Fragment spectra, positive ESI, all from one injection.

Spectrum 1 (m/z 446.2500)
strong (>30%): 119.0854 [C9H11+] 135.0802 [C9H11O+]
medium (5-30%): 107.0855 [C8H11+] 133.0647 [C9H9O+] 133.1010 [C10H13+]
weak (<5%): 111.0437 129.0545 281.1373
Call: Ion C25H36NO6+, likely [M+NH4]+ of C25H32O6; structure open. Estimated probability 0.90. Elutes at 5.0 min.
Structure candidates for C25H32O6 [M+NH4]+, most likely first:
  Cc1ccc(C2OC(C(O)CO)C3OC(c4ccc(C)c(C)c4)OC(C)C3O2)cc1C, p=0.13
  Cc1ccc(C2OC3COC(c4ccc(C(C)C)cc4)OC3C(C(O)CO)O2)cc1C, p=0.09
  Cc1ccc(C2OCC3OC(c4ccc(C(C)C)cc4)OC(C(O)CO)C3O2)cc1C, p=0.05
  something else, p=0.73

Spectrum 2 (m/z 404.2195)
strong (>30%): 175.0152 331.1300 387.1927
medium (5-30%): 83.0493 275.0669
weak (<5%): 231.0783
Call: Likely metal adduct ion. Estimated probability 0.57. Elutes at 4.7 min.

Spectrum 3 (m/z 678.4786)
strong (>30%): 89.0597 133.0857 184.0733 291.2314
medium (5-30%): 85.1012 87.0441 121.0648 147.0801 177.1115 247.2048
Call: Small ions: 121.0648 C8H9O+, 89.0597 C4H9O2+, 87.0441 C4H7O2+, 85.1012 C6H13+. No formula scored well. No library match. Elutes at 5.3 min.

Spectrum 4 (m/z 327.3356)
strong (>30%): 310.3098 [C20H40NO+ (NH3 lost)] 327.3370 [C20H43N2O+ precursor]
medium (5-30%): 95.0159
weak (<5%): 81.0699 233.0358 251.0462
Call: Ion C20H43N2O+, likely [M+H]+ of C20H42N2O; structure open. This scan alone may not settle the call. Estimated probability 0.73. Elutes at 5.2 min.
Structure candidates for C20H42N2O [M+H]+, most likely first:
  palmitoylputrescine, CCCCCCCCCCCCCCCC(=O)NCCCCN, p=0.22
  N-(2-aminoethyl)octadecanamide, CCCCCCCCCCCCCCCCCC(=O)NCCN, p=0.03
  something else, p=0.75

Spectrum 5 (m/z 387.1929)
strong (>30%): 175.0152 331.1298 [C17H19N2O5+ (C4H8 lost)]
medium (5-30%): 83.0492 [C5H7O+] 101.0596 [C5H9O2+] 231.0778 275.0672 [C13H11N2O5+] 387.1928 [C21H27N2O5+ precursor]
weak (<5%): 227.0463
Call: Best ion formula, uncertain: C21H27N2O5+. Estimated probability 0.75. Elutes at 4.7 min.

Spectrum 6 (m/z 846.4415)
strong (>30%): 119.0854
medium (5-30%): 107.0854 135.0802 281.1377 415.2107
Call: Small ions: 119.0854 C9H11+, 107.0854 C8H11+. No formula scored well. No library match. Elutes at 4.8 min.

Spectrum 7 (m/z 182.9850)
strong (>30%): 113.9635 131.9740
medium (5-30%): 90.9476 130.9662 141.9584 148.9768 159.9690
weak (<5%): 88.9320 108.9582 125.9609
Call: Reads as iron adduct ion (FeC5H7N2O2+). Estimated probability 0.91. Elutes at 5.2 min.

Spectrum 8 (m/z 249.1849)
strong (>30%): 133.0646 [C9H9O+] 193.1217 [C12H17O2+ (C4H8 lost)] 249.1852 [C16H25O2+ precursor]
medium (5-30%): 105.0703 [C8H9+] 190.0974
weak (<5%): 78.8768
Call: Best ion formula, uncertain: C16H25O2+. Estimated probability 0.90. Elutes at 5.2 min.
Structure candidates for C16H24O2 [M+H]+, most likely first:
  1-(2,3-dihydro-1-benzofuran-5-yl)-6-methylheptan-3-ol, CC(C)CCC(O)CCc1ccc2c(c1)CCO2, p=0.23
  1-(2,3-dihydro-1-benzofuran-5-yl)-5-methylheptan-3-ol, CCC(C)CC(O)CCc1ccc2c(c1)CCO2, p=0.12
  1-(2,3-dihydro-1-benzofuran-5-yl)octan-3-ol, CCCCCC(O)CCc1ccc2c(c1)CCO2, p=0.07
  1-(2,3-dihydro-1-benzofuran-5-yl)-4,5-dimethylhexan-3-ol, CC(C)C(C)C(O)CCc1ccc2c(c1)CCO2, p=0.06
  1-(2,3-dihydro-1-benzofuran-5-yl)-4,4-dimethylhexan-3-ol, CCC(C)(C)C(O)CCc1ccc2c(c1)CCO2, p=0.04
  something else, p=0.48

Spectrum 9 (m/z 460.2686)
strong (>30%): 119.0853 [C9H11+]
medium (5-30%): 107.0853 [C8H11+] 133.0645 [C9H9O+] 135.0801 [C9H11O+]
weak (<5%): 281.1377
Call: Best ion formula, uncertain: C26H38NO6+. This scan alone may not settle the call. Estimated probability 0.82. Elutes at 5.0 min.

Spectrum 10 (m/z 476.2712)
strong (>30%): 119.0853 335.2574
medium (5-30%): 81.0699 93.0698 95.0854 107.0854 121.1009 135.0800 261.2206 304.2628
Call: Small ions: 121.1009 C9H13+, 119.0853 C9H11+, 107.0854 C8H11+, 95.0854 C7H11+, 93.0698 C7H9+, 81.0699 C6H9+. No formula scored well. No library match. Elutes at 4.8 min.

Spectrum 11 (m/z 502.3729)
strong (>30%): 89.0596 121.0646 [C8H9O+] 133.0857 165.0908 [C10H13O2+] 291.2309 359.2058 [C18H31O7+]
medium (5-30%): 85.1012 [C6H13+] 177.1125 247.2047 [C17H27O+] 485.3444 [C27H49O7+ (NH3 lost)]
Call: Tentatively CCCCCCCCCc1ccc(OCCOCCOCCOCCOCCOCCO)cc1 or a related isomer (C27H48O7, [M+NH4]+). Likely class: Benzene and substituted derivatives. Estimated probability 0.51. Elutes at 5.4 min.
Structure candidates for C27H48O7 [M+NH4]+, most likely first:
  CCCCCCC(C)(C)c1ccc(OCCOCCOCCOCCOCCOCCO)cc1, p=0.21
  CCCCCCCCCc1ccc(OCCOCCOCCOCCOCCOCCO)cc1, p=0.14
  something else, p=0.65

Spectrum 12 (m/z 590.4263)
strong (>30%): 89.0596 121.0647 [C8H9O+] 133.0857 291.2311 [C19H31O2+]
medium (5-30%): 85.1012 [C6H13+] 87.0439 [C4H7O2+] 147.0803 [C10H11O+] 165.0909 [C10H13O2+] 177.1121 247.2054 [C17H27O+]
Call: Tentatively CCCCCCCCCc1ccc(OCCOCCOCCOCCOCCOCCOCCOCCO)cc1 or a related isomer (C31H56O9, [M+NH4]+). Likely class: Phenol ethers. Estimated probability 0.52. Elutes at 5.4 min.
Structure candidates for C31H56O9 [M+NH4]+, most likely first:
  CCCCCCCCCc1ccc(OCCOCCOCCOCCOCCOCCOCCOCCO)cc1, p=0.30
  CCCCCCC(C)(C)c1ccc(OCCOCCOCCOCCOCCOCCOCCOCCO)cc1, p=0.20
  something else, p=0.50

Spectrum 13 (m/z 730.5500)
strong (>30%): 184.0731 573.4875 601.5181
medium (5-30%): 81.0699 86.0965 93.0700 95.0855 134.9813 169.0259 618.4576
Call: Small ions: 95.0855 C7H11+, 93.0700 C7H9+, 86.0965 C5H12N+, 81.0699 C6H9+. No formula scored well. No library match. Elutes at 5.4 min.

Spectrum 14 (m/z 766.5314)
strong (>30%): 89.0597 [C4H9O2+] 133.0858 [C6H13O3+] 291.2313 [C19H31O2+]
medium (5-30%): 85.1012 [C6H13+] 87.0440 [C4H7O2+] 121.0645 [C8H9O+] 147.0797 [C10H11O+] 177.1113 [C8H17O4+] 247.2058 [C17H27O+] 577.5233
Call: Tentatively CCCCCCCCCc1ccc(OCCOCCOCCOCCOCCOCCOCCOCCOCCOCCOCCOCCO)cc1 or a related isomer (C39H72O13, [M+NH4]+). Estimated probability 0.52. Elutes at 5.3 min.
Structure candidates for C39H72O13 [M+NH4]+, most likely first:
  CCCCCCCCCc1ccc(OCCOCCOCCOCCOCCOCCOCCOCCOCCOCCOCCOCCO)cc1, p=0.33
  CCCCCCC(C)(C)c1ccc(OCCOCCOCCOCCOCCOCCOCCOCCOCCOCCOCCOCCO)cc1, p=0.04
  something else, p=0.63

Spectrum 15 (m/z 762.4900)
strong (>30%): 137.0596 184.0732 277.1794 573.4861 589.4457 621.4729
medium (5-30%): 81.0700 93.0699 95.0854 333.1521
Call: Precursor loses C2H8NO4P to 621.4729. Small ions: 95.0854 C7H11+, 93.0699 C7H9+, 81.0700 C6H9+. No formula scored well. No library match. Elutes at 5.2 min.

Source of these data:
Source: Cucumis melo and Bacillus subtilis
Mass spectrometer: Q Exactive
Preparation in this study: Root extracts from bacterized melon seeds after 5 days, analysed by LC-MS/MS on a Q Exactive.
Genotype: pks knockout
Material: seed root
Setting: root position: extremo
Time: 5 days
Title: Bacterized roots 3
